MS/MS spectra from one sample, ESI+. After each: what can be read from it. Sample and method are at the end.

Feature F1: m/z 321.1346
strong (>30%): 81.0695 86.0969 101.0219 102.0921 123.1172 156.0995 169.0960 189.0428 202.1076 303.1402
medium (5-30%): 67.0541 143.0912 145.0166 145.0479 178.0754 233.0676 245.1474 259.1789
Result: Small ions: 123.1172 C9H15+, 102.0921 C5H12NO+, 86.0969 C5H12N+, 81.0695 C6H9+, 67.0541 C5H7+. Retention time: 9.3 min.

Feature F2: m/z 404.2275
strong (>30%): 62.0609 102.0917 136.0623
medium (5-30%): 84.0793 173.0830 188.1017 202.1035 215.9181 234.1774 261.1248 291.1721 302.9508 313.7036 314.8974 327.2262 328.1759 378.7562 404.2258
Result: Small ions: 102.0917 C5H12NO+, 62.0609 C2H8NO+. Retention time: 9.4 min.

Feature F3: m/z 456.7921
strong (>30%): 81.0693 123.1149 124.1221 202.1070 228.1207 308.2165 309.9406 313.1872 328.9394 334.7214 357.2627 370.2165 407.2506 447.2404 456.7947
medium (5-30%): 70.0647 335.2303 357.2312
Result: Small ions: 81.0693 C6H9+, 70.0647 C4H8N+. Retention time: 9.5 min.

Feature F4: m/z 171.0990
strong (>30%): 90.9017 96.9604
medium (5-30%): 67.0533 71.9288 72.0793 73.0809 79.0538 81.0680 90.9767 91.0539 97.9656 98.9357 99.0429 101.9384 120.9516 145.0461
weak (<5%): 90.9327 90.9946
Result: Small ions: 67.0533 C5H7+. Retention time: 9.7 min.

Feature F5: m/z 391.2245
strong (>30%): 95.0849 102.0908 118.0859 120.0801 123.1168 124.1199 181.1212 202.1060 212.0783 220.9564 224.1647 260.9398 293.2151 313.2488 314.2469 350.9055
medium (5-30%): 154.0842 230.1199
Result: Small ions: 123.1168 C9H15+, 120.0801 C8H10N+, 118.0859 C5H12NO2+, 95.0849 C7H11+. Retention time: 9.7 min.

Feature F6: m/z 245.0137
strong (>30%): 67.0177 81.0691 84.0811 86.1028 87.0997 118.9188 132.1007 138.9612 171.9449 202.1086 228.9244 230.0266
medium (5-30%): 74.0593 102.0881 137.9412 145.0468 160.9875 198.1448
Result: No annotation. Retention time: 9.7 min.

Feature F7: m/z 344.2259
strong (>30%): 89.0602 [C4H9O2+] 133.0860 [C6H13O3+] 202.1065
medium (5-30%): 62.0592 70.0650 81.0698 [C6H9+] 87.0436 [C4H7O2+] 100.0763 102.0919 123.1180 131.0699 [C6H11O3+] 134.0894 146.0267 168.1415 201.1216 217.0399 229.0442 239.1463
Result: Tentatively heptaethylene glycol, OCCOCCOCCOCCOCCOCCOCCO or a related isomer (C14H30O8, [M+NH4]+). Estimated probability 0.52. Retention time: 9.9 min.
Ranked candidates for C14H30O8 [M+NH4]+: heptaethylene glycol, OCCOCCOCCOCCOCCOCCOCCO: 32%; something else: 68%

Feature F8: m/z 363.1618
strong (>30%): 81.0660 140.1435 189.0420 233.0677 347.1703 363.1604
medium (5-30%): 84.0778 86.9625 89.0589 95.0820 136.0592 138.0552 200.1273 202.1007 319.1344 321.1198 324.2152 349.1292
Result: Small ions: 140.1435 C9H18N+, 138.0552 C7H8NO2+, 89.0589 C4H9O2+. Retention time: 9.9 min.

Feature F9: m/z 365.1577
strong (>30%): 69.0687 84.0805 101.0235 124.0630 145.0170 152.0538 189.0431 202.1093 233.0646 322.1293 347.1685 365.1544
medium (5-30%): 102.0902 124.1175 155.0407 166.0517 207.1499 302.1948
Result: Small ions: 101.0235 C4H5O3+, 84.0805 C5H10N+. Retention time: 9.9 min.

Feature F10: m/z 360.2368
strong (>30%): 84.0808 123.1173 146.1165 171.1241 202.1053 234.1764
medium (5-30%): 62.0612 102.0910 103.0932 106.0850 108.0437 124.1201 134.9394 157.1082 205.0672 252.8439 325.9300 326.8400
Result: Small ions: 157.1082 C6H13N4O+, 123.1173 C9H15+, 84.0808 C5H10N+. Retention time: 10.1 min.

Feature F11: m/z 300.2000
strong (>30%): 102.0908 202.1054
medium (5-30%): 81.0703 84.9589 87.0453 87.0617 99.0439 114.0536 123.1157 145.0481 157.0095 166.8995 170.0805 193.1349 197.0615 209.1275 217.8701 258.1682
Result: Small ions: 81.0703 C6H9+. Retention time: 10.3 min.

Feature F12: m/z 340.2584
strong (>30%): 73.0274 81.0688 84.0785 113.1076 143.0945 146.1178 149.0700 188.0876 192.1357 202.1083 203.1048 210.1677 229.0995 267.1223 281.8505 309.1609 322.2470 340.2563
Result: Losses from the precursor: H2O to 322.2470. Small ions: 146.1178 C7H16NO2+, 113.1076 C6H13N2+. Retention time: 10.4 min.

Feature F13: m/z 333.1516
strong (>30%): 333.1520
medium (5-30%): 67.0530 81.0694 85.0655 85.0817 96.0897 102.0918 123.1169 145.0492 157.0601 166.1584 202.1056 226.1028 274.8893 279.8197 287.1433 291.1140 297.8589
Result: Small ions: 157.0601 C6H9N2O3+, 123.1169 C9H15+, 102.0918 C5H12NO+, 85.0655 C5H9O+, 81.0694 C6H9+. Candidate ion formulas, none certain: C11H21N6O6+ (56% of fragment height). Retention time: 10.4 min.

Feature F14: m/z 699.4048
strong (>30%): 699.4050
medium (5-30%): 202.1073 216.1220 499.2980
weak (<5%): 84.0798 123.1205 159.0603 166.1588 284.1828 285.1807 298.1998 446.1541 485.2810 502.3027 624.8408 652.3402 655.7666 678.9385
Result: Small ions: 166.1588 C11H20N+, 84.0798 C5H10N+. Retention time: 10.4 min.

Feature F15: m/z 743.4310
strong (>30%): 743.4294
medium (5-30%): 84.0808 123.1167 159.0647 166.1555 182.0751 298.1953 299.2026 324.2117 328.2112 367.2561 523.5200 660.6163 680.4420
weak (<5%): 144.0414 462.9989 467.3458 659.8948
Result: Small ions: 123.1167 C9H15+, 84.0808 C5H10N+. Retention time: 10.6 min.

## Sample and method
Sample origin: Homo sapiens
Instrument: 6540 Q-TOF LC/MS
Sample: treatment: unstimulated control; time: 16 h; material: MAIT cells (CD161+ TCR Va7.2+), intracellular extract
Study: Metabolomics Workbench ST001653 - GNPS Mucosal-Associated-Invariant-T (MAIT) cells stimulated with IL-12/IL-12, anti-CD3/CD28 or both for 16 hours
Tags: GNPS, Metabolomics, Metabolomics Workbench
